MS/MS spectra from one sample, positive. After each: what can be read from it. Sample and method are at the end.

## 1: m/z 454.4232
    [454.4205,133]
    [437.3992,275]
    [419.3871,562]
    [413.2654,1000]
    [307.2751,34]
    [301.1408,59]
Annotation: C28H56NO3+; most likely C28H52O3 as [M+NH4]+. No structure assigned. Much of the strong signal is not assigned to this ion. RT 271 s.

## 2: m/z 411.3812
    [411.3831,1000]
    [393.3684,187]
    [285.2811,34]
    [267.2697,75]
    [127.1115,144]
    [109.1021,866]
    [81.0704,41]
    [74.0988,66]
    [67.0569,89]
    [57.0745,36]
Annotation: Ion formula probably C26H51O3+. This ion alone may not settle the call. Estimated probability 0.86. RT 272 s.
Peaks: 411.3831 C26H51O3+ precursor; 267.2697 C18H35O+; 127.1115 C8H15O+; 109.1021 C8H13+; 81.0704 C6H9+

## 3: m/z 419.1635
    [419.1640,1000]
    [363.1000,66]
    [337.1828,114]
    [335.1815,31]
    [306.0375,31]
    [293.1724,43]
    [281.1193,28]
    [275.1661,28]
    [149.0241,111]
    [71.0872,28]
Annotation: Neutral losses: C4H8 to 363.1000. Formula: undetermined. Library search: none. RT 273 s.

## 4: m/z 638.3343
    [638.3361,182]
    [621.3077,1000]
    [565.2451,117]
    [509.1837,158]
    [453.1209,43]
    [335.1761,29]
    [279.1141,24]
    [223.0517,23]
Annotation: Ion formula probably C33H54NO7P2+. Estimated probability 0.59. RT 274 s.
Peaks: 638.3361 C33H54NO7P2+ precursor; 621.3077 C33H51O7P2+ (NH3 lost); 565.2451 C29H43O7P2+ (C4H11N lost); 509.1837 C25H35O7P2+; 453.1209 C21H27O7P2+
Chance of each structure for C33H50O7P2 [M+NH4]+: CC(C)(C)c1ccc(OP2OCC3(CO2)COP(=O)(Oc2ccc(C(C)(C)C)cc2C(C)(C)C)OC3)c(C(C)(C)C)c1 (35%); other (65%)

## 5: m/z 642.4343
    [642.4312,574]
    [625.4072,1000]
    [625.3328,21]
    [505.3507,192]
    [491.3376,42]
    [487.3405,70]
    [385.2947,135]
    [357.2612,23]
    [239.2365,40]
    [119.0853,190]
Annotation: Neutral losses: NH3 to 625.4072. Ranked ion formulas (unconfirmed): C38H60NO7+ (score 0.78, explains 86%). Under C38H60NO7+: fragment formulas: 625.4072 C38H57O7+, 505.3507 C30H49O6+, 491.3376 C29H47O6+, 487.3405 C30H47O5+, 385.2947 C22H41O5+, 239.2365 C16H31O+, 119.0853 C9H11+. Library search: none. RT 274 s.

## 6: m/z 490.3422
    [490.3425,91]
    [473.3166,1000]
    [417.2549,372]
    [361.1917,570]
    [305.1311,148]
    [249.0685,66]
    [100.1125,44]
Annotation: Ion formula probably C29H49NO3P+. Estimated probability 0.64. RT 275 s.
Peaks: 490.3425 C29H49NO3P+ precursor; 473.3166 C29H46O3P+ (NH3 lost); 417.2549 C25H38O3P+ (C4H11N lost); 361.1917 C21H30O3P+; 305.1311 C17H22O3P+
Chance of each structure for C29H45O3P [M+NH4]+: bis(2,4-ditert-butylphenyl) methyl phosphite, COP(Oc1ccc(C(C)(C)C)cc1C(C)(C)C)Oc1ccc(C(C)(C)C)cc1C(C)(C)C (30%); CC(C)(C)c1ccc(OP(C)(=O)Oc2ccc(C(C)(C)C)cc2C(C)(C)C)c(C(C)(C)C)c1 (11%); other (59%)

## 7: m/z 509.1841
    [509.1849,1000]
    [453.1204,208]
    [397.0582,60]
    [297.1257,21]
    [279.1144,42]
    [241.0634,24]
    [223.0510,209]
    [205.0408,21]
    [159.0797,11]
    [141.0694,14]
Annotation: Reads as metal adduct ion. Estimated probability 0.66. RT 280 s.

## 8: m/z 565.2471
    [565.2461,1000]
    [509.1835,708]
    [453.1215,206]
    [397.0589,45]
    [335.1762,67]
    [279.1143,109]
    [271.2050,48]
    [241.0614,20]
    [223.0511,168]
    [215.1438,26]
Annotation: Ion formula probably C29H43O7P2+. Estimated probability 0.58. RT 280 s.
Peaks: 565.2461 C29H43O7P2+ precursor; 509.1835 C25H35O7P2+ (C4H8 lost); 453.1215 C21H27O7P2+; 397.0589 C17H19O7P2+; 279.1143 C15H20O3P+; 271.2050 C19H27O+; 223.0511 C11H12O3P+

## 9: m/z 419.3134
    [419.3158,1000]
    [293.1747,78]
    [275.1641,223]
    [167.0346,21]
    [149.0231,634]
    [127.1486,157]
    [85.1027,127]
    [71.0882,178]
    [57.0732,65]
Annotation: [M+H]+ of C26H42O4; probably Diisononyl phthalate, CC(C)CCCCCCOC(=O)c1ccccc1C(=O)OCCCCCCC(C)C or a near isomer. Class: Benzene and substituted derivatives. Estimated probability 0.88. RT 288 s.
Peaks: 419.3158 C26H43O4+ precursor; 293.1747 C17H25O4+; 275.1641 C17H23O3+; 149.0231 C8H5O3+; 127.1486 C9H19+
Chance of each structure for C26H42O4 [M+H]+: Diisononyl phthalate, CC(C)CCCCCCOC(=O)c1ccccc1C(=O)OCCCCCCC(C)C (42%); Bis(3,5,5-trimethylhexyl) phthalate, CC(CCOC(=O)c1ccccc1C(=O)OCCC(C)CC(C)(C)C)CC(C)(C)C (8%); other (50%)

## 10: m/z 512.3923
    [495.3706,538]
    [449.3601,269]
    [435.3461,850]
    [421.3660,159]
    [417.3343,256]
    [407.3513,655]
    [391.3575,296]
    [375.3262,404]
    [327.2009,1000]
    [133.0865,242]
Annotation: Ion formula probably C29H54NO6+. Estimated probability 0.69. RT 291 s.
Peaks: 495.3706 C29H51O6+ (NH3 lost); 449.3601 C28H49O4+ (CH5NO2 lost); 435.3461 C27H47O4+ (C2H7NO2 lost); 421.3660 C27H49O3+ (C2H5NO3 lost); 417.3343 C27H45O3+ (C2H9NO3 lost); 407.3513 C26H47O3+; 391.3575 C26H47O2+; 375.3262 C25H43O2+

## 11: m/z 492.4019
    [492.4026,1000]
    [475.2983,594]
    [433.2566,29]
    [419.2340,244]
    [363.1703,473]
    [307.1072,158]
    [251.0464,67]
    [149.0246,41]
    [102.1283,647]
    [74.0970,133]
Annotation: Low-mass fragments fit 102.1283 C6H16N+, 74.0970 C4H12N+. Formula: undetermined. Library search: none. RT 294 s.

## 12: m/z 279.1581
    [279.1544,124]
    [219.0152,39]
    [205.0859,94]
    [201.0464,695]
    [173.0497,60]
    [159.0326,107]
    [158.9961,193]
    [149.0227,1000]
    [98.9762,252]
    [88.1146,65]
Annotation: Reads as calcium adduct ion (CaC10H27N2O4+). Estimated probability 0.73. RT 296 s.

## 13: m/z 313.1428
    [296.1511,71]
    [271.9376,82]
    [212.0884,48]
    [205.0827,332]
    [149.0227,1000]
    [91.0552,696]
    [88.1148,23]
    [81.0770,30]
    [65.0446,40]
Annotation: Tentatively Benzyl butyl phthalate, CCCCOC(=O)c1ccccc1C(=O)OCc1ccccc1 or a related isomer (C19H20O4, [M+H]+). This spectrum alone may not be enough to confirm it. Estimated probability 0.58. RT 296 s.
Peaks: 149.0227 C8H5O3+; 91.0552 C7H7+
Chance of each structure for C19H20O4 [M+H]+: Benzyl butyl phthalate, CCCCOC(=O)c1ccccc1C(=O)OCc1ccccc1 (58%); other (42%)

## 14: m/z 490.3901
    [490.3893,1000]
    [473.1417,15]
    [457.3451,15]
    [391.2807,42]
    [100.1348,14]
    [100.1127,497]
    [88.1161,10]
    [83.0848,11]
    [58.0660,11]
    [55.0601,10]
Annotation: C30H52NO4+; most likely C30H51NO4 as [M+H]+. No structure assigned. Estimated probability 0.87. RT 296 s.
Peaks: 490.3893 C30H52NO4+ precursor; 100.1127 C6H14N+

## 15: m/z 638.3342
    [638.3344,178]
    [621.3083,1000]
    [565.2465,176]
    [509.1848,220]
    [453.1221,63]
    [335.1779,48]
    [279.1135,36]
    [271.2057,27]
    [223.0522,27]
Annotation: Ion formula probably C33H54NO7P2+. Estimated probability 0.59. RT 296 s.
Peaks: 638.3344 C33H54NO7P2+ precursor; 621.3083 C33H51O7P2+ (NH3 lost); 565.2465 C29H43O7P2+ (C4H11N lost); 509.1848 C25H35O7P2+; 453.1221 C21H27O7P2+
Chance of each structure for C33H50O7P2 [M+NH4]+: CC(C)(C)c1ccc(OP2OCC3(CO2)COP(=O)(Oc2ccc(C(C)(C)C)cc2C(C)(C)C)OC3)c(C(C)(C)C)c1 (35%); other (65%)

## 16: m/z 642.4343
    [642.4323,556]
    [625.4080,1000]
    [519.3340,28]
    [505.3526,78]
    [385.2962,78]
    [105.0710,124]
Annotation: Ion formula probably C38H60NO7+. Estimated probability 0.51. RT 297 s.
Peaks: 642.4323 C38H60NO7+ precursor; 625.4080 C38H57O7+ (NH3 lost); 505.3526 C30H49O6+; 385.2962 C22H41O5+
Chance of each structure for C38H56O7 [M+NH4]+: CCCCCCCCCCCCCCCC(=O)OCC(O)C1OC(c2ccc(C)cc2)OC2COC(c3ccc(C)cc3)OC21 (in silico) (10%); other (90%)

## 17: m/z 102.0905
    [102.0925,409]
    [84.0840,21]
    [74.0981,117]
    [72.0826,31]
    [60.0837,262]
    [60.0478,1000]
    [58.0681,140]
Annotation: Ion formula probably C5H12NO+. RT 298 s.

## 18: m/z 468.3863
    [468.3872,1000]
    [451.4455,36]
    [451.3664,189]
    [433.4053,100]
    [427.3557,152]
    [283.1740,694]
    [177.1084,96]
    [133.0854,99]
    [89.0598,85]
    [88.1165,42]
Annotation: Ion formula probably C24H54NO7+. This spectrum alone may not be enough to confirm it. Estimated probability 0.71. RT 298 s.
Peaks: 468.3872 C24H54NO7+ precursor; 283.1740 C12H27O7+

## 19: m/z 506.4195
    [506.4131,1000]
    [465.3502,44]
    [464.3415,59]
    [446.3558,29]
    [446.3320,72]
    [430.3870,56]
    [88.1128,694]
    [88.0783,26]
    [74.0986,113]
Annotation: Low-mass fragments fit 88.1128 C5H14N+. Ranked ion formulas (unconfirmed): C31H56NO4+ (score 0.41, explains 42%). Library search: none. RT 299 s.

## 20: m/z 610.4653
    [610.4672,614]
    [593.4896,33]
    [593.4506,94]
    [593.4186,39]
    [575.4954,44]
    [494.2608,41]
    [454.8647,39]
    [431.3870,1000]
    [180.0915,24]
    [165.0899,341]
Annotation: Ranked ion formulas (unconfirmed): C35H64NO7+ (score 0.35, explains 48%). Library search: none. RT 299 s.

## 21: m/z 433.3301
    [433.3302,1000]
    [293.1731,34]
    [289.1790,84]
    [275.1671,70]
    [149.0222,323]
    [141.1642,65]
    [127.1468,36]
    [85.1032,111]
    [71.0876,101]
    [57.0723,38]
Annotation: Ion formula probably C27H45O4+. This spectrum alone may not be enough to confirm it. Estimated probability 0.80. RT 304 s.
Peaks: 433.3302 C27H45O4+ precursor; 293.1731 C17H25O4+; 289.1790 C18H25O3+; 149.0222 C8H5O3+; 141.1642 C10H21+

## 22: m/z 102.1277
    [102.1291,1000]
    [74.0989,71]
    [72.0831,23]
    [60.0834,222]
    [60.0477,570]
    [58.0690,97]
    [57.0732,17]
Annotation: Ion formula probably C6H16N+. RT 308 s.

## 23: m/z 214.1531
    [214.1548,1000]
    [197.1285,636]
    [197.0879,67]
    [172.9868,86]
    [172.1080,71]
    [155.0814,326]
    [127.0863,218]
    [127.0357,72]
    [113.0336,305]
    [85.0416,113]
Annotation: Ion formula probably C10H20N3O2+. Estimated probability 0.74. RT 309 s.
Peaks: 214.1548 C10H20N3O2+ precursor; 197.1285 C10H17N2O2+ (NH3 lost); 172.1080 C7H14N3O2+ (C3H6 lost); 155.0814 C7H11N2O2+ (C3H9N lost); 127.0863 C6H11N2O+ (C4H9NO lost); 113.0336 C4H5N2O2+

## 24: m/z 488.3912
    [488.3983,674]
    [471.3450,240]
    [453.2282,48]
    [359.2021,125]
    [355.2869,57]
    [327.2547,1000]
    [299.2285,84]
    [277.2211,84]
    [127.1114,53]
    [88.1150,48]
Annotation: Formula: undetermined. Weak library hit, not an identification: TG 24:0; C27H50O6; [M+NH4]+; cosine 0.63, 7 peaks. RT 310 s.

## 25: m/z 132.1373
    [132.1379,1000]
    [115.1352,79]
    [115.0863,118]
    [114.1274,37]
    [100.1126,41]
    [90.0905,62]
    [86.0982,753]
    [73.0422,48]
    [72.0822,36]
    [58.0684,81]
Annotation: Ion formula probably C7H18NO+. This spectrum alone may not be enough to confirm it. RT 311 s.

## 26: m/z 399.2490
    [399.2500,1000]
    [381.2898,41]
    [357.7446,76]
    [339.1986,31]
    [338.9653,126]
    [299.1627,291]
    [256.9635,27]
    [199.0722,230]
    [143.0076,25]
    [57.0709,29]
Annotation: [M+H]+ of C18H39O7P; probably Tri(butoxyethyl)phosphate, CCCCOCCOP(=O)(OCCOCCCC)OCCOCCCC or a near isomer. Class: Organic phosphoric acids and derivatives. Estimated probability 0.84. RT 312 s.
Peaks: 399.2500 C18H40O7P+ precursor; 299.1627 C12H28O6P+; 199.0722 C6H16O5P+; 57.0709 C4H9+
Chance of each structure for C18H39O7P [M+H]+: Tri(butoxyethyl)phosphate, CCCCOCCOP(=O)(OCCOCCCC)OCCOCCCC (44%); other (56%)

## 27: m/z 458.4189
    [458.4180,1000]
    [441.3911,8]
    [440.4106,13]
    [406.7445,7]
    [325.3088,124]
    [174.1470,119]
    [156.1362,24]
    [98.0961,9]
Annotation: C27H56NO4+; most likely C27H55NO4 as [M+H]+. No structure assigned. RT 312 s.

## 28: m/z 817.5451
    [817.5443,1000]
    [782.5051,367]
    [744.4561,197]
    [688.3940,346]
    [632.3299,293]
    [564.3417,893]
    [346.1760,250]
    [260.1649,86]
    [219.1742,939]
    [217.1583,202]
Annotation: C48H73N4O7+; most likely C48H69N3O7 as [M+NH4]+. No structure assigned. Class: Benzene and substituted derivatives. Estimated probability 0.74. RT 313 s.
Peaks: 817.5443 C48H73N4O7+ precursor; 782.5051 C48H68N3O6+ (H2O + NH3 lost); 744.4561 C44H62N3O7+ (C4H11N lost); 688.3940 C40H54N3O7+; 632.3299 C36H46N3O7+; 564.3417 C33H46N3O5+; 346.1760 C18H24N3O4+; 260.1649 C16H22NO2+; 219.1742 C15H23O+; 217.1583 C15H21O+
Chance of each structure for C48H69N3O7 [M+NH4]+: CC(C)(C)c1cc(Cn2c(=O)n(Cc3cc(C(C)(C)C)c(O)c(C(C)(C)C)c3)c(=O)n(C(O)c3cc(C(C)(C)C)c(O)c(C(C)(C)C)c3)c2=O)cc(C(C)(C)C)c1O (in silico) (12%); CC(C)(C)c1cc(Cn2c(=O)n(Cc3cc(C(C)(C)C)c(O)c(C(C)(C)C)c3)c(=O)n(Cc3cc(C(C)(C)C)c(O)c(C(C)(C)CO)c3)c2=O)cc(C(C)(C)C)c1O (in silico) (4%); other (84%)

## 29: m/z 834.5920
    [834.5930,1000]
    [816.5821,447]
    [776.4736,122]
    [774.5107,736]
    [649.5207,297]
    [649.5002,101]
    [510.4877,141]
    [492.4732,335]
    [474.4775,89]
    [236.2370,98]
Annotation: C44H84NO13+; most likely C44H83NO13 as [M+H]+. No structure assigned. Class: Sphingolipids. Estimated probability 0.86. RT 313 s.
Peaks: 834.5930 C44H84NO13+ precursor; 816.5821 C44H82NO12+ (H2O lost); 774.5107 C41H74O13+•; 649.5207 C36H73O9+; 510.4877 C32H64NO3+; 236.2370 C16H30N+

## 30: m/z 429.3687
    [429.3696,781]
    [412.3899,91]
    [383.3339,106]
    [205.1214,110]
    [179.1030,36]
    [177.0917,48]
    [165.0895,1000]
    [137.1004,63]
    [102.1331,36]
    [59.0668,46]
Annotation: Ion formula probably C29H49O2+. This spectrum alone may not be enough to confirm it. RT 314 s.

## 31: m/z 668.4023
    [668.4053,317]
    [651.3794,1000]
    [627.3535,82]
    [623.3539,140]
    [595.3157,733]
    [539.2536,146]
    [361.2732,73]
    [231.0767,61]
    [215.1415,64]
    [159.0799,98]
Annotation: Neutral losses: NH3 to 651.3794. Ranked ion formulas (unconfirmed): C39H55N3NaO5+ (score 0.11, explains 81%). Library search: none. RT 319 s.

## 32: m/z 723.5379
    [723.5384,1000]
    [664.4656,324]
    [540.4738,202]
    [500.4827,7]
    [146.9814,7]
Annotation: A weak lead: SM 34:2;O2, C39H77N2O6P, [M+Na]+. Estimated probability 0.55. RT 320 s.
Peaks: 723.5384 C39H77N2NaO6P+ precursor; 664.4656 C36H68NNaO6P+ (C3H9N lost); 540.4738 C34H63NNaO2+

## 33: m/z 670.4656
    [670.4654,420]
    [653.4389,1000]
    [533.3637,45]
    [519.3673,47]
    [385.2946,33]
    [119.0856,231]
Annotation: C40H64NO7+; most likely C40H60O7 as [M+NH4]+. No structure assigned. Estimated probability 0.79. RT 321 s.
Peaks: 670.4654 C40H64NO7+ precursor; 653.4389 C40H61O7+ (NH3 lost); 519.3673 C31H51O6+; 119.0856 C9H11+
Chance of each structure for C40H60O7 [M+NH4]+: CCCCCCCCCCCCCCCCCC(=O)OCC(O)C1OC(c2ccc(C)cc2)OC2COC(c3ccc(C)cc3)OC21 (30%); CCCCCCCCCCCCCCCCCC(=O)OCC(O)C1OC(c2ccc(C)c(C)c2)OC2COC(c3ccccc3)OC21 (in silico) (3%); CCCCCCCCCCCCCCCC(=O)OCC(O)C1OC(c2ccc(CC)cc2)OC2COC(c3ccc(CC)cc3)OC21 (in silico) (3%); other (64%)

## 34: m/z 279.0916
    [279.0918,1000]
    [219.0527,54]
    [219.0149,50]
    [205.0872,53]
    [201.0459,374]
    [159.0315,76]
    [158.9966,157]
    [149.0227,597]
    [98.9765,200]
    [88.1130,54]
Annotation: The ion is C18H16OP+. RT 324 s.

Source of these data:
Sample origin: Homo sapiens
Method: positive mode
Clinical group: Sudden Infant Death Syndrome
Material: postmortem serum
Data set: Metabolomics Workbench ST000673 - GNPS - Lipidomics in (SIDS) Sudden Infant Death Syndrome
